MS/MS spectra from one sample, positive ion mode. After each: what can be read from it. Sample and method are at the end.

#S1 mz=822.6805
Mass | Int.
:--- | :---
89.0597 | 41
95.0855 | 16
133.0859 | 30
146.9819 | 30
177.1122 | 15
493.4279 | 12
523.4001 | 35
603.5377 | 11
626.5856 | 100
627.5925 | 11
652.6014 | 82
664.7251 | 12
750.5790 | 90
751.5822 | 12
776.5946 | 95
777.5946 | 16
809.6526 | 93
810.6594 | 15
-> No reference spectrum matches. No confident formula. By mass alone: 95.0855 C7H11+, 89.0597 C4H9O2+. Possible markers: 89.0597 (polyethylene glycol unit). The spectrum may be mixed. Elutes at 9.0 min. Collision energy 35.

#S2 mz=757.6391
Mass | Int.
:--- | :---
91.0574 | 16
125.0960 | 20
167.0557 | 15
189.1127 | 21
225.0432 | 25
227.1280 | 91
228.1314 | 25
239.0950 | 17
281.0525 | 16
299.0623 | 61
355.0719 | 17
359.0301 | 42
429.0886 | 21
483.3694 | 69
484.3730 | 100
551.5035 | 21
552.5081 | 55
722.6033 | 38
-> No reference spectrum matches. No confident formula. By mass alone: 125.0960 C8H13O+. The spectrum may be mixed. Elutes at 9.0 min. Collision energy 35.

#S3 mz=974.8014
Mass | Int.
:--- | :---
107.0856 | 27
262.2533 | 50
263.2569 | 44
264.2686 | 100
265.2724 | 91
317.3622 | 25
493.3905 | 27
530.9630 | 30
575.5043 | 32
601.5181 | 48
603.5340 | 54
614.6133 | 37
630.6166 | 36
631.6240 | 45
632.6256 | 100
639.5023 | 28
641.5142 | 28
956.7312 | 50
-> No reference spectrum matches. No confident formula. By mass alone: 107.0856 C8H11+. Elutes at 9.0 min. Collision energy 35.

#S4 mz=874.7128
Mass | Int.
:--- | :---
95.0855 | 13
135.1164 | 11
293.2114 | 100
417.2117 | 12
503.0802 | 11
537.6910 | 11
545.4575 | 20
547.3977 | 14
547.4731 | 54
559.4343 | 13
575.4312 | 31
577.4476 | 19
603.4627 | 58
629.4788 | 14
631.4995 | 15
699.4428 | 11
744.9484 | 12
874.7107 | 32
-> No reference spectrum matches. No confident formula. By mass alone: 135.1164 C10H15+, 95.0855 C7H11+. Elutes at 9.0 min. Collision energy 35.

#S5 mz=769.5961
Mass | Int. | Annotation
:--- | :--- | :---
85.1011 | 2 | C6H13+
87.0440 | 4 | C4H7O2+
89.0596 | 15 | 
117.0908 | 2 | C6H13O2+
133.0859 | 16 | 
177.1122 | 7 | 
195.0988 | 4 | C9H16NaO3+
199.1253 | 3 | 
213.1126 | 3 | C11H17O4+
221.1387 | 4 | 
248.2199 | 2 | 
385.3723 | 2 | 
465.3585 | 2 | C28H49O5+
487.3414 | 3 | 
515.3712 | 3 | C30H52NaO5+
597.4874 | 2 | 
630.7268 | 2 | 
769.5963 | 100 | C46H82NaO7+ (precursor)
-> Ion formula probably C46H82NaO7+. The spectrum may be mixed. Elutes at 8.9 min. Collision energy 35.

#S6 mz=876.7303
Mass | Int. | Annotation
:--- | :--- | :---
93.0699 | 30 | C7H9+
95.0855 | 39 | C7H11+
121.1011 | 24 | C9H13+
133.0859 | 57 | 
177.1122 | 33 | 
277.2166 | 45 | C18H29O2+
293.2130 | 26 | C21H27N+•
519.4424 | 71 | C33H59O4+
533.4207 | 23 | C33H57O5+
547.4724 | 100 | C35H63O4+
559.4370 | 42 | C35H59O5+
561.4517 | 29 | C35H61O5+
587.4687 | 81 | C37H63O5+
603.4612 | 21 | C37H63O6+
605.4776 | 24 | C37H65O6+
613.4832 | 44 | 
631.4914 | 23 | C39H67O6+
841.6878 | 23 | 
-> Ion formula probably C53H98NO8+. Likely class: Glycerolipids. Elutes at 9.0 min. Collision energy 35.

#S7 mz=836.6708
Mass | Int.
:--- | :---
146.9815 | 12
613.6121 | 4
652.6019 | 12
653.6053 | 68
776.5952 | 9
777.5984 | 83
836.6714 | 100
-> Likely the lipid SM 42:2;O2 (C47H93N2O6P, [M+Na]+). What was isolated is the M+1 isotope of that ion. Elutes at 8.9 min. Collision energy 35.

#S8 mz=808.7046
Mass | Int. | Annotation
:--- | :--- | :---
95.0856 | 6 | C7H11+
97.1012 | 12 | C7H13+
107.0856 | 4 | C8H11+
121.1013 | 5 | C9H13+
125.0963 | 14 | C8H13O+
135.1171 | 4 | C10H15+
171.1018 | 4 | C9H15O3+
189.1125 | 12 | C9H17O4+
227.1282 | 52 | C12H19O4+
265.2531 | 6 | C18H33O+
339.2908 | 5 | C21H39O3+
491.3746 | 19 | 
509.3849 | 100 | C30H53O6+
603.5358 | 44 | C39H71O4+
773.6298 | 27 | 
-> Ion formula probably C49H94NO7+. The spectrum may be mixed. Elutes at 9.1 min. Collision energy 35.

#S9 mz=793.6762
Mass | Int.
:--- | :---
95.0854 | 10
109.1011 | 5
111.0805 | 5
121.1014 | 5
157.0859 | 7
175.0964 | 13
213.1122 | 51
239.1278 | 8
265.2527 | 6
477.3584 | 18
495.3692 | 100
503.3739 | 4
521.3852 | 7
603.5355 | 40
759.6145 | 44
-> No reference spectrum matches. No confident formula. By mass alone: 157.0859 C8H13O3+, 111.0805 C7H11O+, 95.0854 C7H11+. Elutes at 9.1 min. Collision energy 35.

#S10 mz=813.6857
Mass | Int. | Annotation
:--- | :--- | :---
124.9999 | 6 | C2H6O4P+
184.0736 | 100 | C5H15NO4P+
-> Likely the lipid SM 42:2;O2 (C47H93N2O6P, [M+H]+). Elutes at 8.9 min. Collision energy 35.

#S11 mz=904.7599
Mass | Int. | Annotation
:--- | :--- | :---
95.0856 | 19 | C7H11+
133.0860 | 41 | 
177.1125 | 20 | 
277.2168 | 35 | C18H29O2+
491.3739 | 31 | C30H51O5+
575.5037 | 79 | C37H67O4+
587.4680 | 100 | C37H63O5+
589.4815 | 20 | C37H65O5+
591.4980 | 22 | C37H67O5+
613.4838 | 32 | 
615.4998 | 82 | C39H67O5+
653.6060 | 50 | C41H81O5+
745.5994 | 65 | C46H81O7+ (C9H21NO lost)
777.5962 | 21 | 
836.6708 | 67 | 
851.7106 | 18 | C55H95O6+ (2 H2O + NH3 lost)
869.7231 | 32 | C55H97O7+ (H2O + NH3 lost)
887.6678 | 22 | 
-> Ion formula probably C55H102NO8+. Elutes at 9.1 min. Collision energy 35.

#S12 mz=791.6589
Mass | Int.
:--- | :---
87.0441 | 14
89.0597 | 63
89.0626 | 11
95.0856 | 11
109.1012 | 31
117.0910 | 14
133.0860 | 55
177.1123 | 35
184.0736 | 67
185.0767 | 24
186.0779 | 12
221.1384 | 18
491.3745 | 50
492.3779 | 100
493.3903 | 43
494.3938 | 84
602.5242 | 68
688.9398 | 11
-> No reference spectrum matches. No confident formula. By mass alone: 117.0910 C6H13O2+, 109.1012 C8H13+, 95.0856 C7H11+, 89.0597 C4H9O2+, 87.0441 C4H7O2+. Possible markers: 89.0597 (polyethylene glycol unit). The spectrum may be mixed. Elutes at 9.0 min. Collision energy 35.

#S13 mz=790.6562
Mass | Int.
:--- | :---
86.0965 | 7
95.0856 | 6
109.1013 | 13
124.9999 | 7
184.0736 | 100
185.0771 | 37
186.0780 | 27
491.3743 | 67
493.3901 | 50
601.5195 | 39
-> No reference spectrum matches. No confident formula. By mass alone: 109.1013 C8H13+, 95.0856 C7H11+, 86.0965 C5H12N+. Elutes at 9.0 min. Collision energy 35.

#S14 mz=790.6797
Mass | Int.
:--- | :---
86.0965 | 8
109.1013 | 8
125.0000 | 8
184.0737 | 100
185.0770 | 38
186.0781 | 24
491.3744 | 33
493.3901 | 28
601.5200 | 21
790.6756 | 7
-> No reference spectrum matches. No confident formula. By mass alone: 109.1013 C8H13+, 86.0965 C5H12N+. The spectrum may be mixed. Elutes at 9.0 min. Collision energy 35.

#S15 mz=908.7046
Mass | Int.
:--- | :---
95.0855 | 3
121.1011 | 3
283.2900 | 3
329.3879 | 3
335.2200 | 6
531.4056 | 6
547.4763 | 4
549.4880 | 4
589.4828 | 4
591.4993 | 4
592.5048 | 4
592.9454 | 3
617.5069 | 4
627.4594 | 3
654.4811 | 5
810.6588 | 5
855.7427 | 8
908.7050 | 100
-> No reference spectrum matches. No confident formula. By mass alone: 121.1011 C9H13+, 95.0855 C7H11+. The spectrum may be mixed. Elutes at 9.1 min. Collision energy 35.

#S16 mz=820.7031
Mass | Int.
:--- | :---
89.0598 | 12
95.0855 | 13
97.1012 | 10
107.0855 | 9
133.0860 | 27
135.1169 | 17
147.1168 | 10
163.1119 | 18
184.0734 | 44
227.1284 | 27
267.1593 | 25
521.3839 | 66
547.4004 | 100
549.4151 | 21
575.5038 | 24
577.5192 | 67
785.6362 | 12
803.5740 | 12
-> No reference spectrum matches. No confident formula. By mass alone: 163.1119 C11H15O+, 147.1168 C11H15+, 135.1169 C10H15+, 107.0855 C8H11+, 97.1012 C7H13+, 95.0855 C7H11+, 89.0598 C4H9O2+. The spectrum may be mixed. Elutes at 9.0 min. Collision energy 35.

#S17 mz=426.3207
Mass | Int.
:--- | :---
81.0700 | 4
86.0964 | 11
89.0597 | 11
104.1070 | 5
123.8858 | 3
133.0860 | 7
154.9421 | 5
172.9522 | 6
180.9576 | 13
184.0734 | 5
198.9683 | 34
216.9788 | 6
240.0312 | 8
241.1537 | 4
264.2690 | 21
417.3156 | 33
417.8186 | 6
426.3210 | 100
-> Ion formula probably C24H44NO5+. A better scan would help confirm this. Elutes at 8.9 min. Collision energy 35.

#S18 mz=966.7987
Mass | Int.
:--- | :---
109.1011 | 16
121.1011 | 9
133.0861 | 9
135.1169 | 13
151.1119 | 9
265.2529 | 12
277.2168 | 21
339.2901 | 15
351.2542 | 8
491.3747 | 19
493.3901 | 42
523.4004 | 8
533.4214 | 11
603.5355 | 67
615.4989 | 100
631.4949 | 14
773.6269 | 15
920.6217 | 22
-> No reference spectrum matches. No confident formula. By mass alone: 151.1119 C10H15O+, 135.1169 C10H15+, 121.1011 C9H13+, 109.1011 C8H13+. Elutes at 9.1 min. Collision energy 35.

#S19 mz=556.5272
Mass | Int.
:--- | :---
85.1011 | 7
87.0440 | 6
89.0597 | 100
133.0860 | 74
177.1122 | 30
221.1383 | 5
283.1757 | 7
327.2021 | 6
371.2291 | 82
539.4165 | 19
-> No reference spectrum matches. No confident formula. By mass alone: 89.0597 C4H9O2+, 87.0440 C4H7O2+, 85.1011 C6H13+. Possible markers: 89.0597 (polyethylene glycol unit). Elutes at 8.9 min. Collision energy 35.

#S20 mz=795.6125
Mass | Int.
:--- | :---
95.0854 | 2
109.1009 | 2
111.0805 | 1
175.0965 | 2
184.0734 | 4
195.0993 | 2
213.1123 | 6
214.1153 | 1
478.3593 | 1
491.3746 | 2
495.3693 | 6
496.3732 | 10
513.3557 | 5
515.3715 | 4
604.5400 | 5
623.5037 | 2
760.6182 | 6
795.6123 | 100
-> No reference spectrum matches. No confident formula. By mass alone: 111.0805 C7H11O+, 109.1009 C8H13+, 95.0854 C7H11+. Elutes at 9.1 min. Collision energy 35.

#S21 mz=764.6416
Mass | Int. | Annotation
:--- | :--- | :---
95.0853 | 12 | C7H11+
97.1009 | 5 | C7H13+
109.1009 | 31 | C8H13+
121.1009 | 7 | C9H13+
135.1166 | 8 | C10H15+
173.1171 | 11 | C9H17O3+
237.2211 | 5 | C16H29O+
465.3586 | 100 | C28H49O5+
467.3741 | 37 | C28H51O5+
491.3742 | 41 | C30H51O5+
493.3900 | 73 | C30H53O5+
575.5043 | 90 | C37H67O4+ (C9H19NO3 lost)
-> Ion C46H86NO7+, likely [M+NH4]+ of C46H82O7; structure open. Elutes at 8.9 min. Collision energy 35.

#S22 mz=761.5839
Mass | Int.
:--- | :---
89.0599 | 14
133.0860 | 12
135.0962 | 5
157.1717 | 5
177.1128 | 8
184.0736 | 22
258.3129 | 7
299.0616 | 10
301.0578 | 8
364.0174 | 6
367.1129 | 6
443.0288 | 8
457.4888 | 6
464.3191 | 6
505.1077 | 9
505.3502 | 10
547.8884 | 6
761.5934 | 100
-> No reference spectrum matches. No confident formula. By mass alone: 89.0599 C4H9O2+. Possible markers: 89.0599 (polyethylene glycol unit). Elutes at 9.0 min. Collision energy 35.

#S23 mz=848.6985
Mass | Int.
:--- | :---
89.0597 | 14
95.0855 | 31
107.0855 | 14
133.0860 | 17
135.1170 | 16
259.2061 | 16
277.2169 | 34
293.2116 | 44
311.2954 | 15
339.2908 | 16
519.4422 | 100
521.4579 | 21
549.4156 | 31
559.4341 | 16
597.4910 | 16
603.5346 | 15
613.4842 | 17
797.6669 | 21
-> Ion formula probably C48H97NO8P+. What was isolated is the M+2 isotope of that ion. Elutes at 9.0 min. Collision energy 35.

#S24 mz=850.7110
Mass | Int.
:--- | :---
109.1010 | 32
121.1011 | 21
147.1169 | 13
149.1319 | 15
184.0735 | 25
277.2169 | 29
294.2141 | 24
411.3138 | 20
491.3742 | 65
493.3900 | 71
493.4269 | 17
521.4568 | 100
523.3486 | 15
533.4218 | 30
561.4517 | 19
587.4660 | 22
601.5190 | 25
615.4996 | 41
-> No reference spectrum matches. No confident formula. By mass alone: 149.1319 C11H17+, 147.1169 C11H15+, 121.1011 C9H13+, 109.1010 C8H13+. Elutes at 9.0 min. Collision energy 35.

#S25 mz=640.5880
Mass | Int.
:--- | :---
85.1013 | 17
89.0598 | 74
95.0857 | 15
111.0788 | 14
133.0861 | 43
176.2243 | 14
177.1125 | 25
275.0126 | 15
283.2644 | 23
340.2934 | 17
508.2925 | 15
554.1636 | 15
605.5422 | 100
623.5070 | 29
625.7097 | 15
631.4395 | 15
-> Ion formula probably C39H78NO5+. Elutes at 9.1 min. Collision energy 35.

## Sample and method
Sample origin: Homo sapiens
Mass spectrometer: Obitrap ID-X Tribrid
Sample: material: tibial bone; decomposition stage: Fresh; method: reversed-phase C18, positive ESI, lipidomics; clinical group: deceased body donor; time: 2-10 days (fresh, pre-placement)
Study: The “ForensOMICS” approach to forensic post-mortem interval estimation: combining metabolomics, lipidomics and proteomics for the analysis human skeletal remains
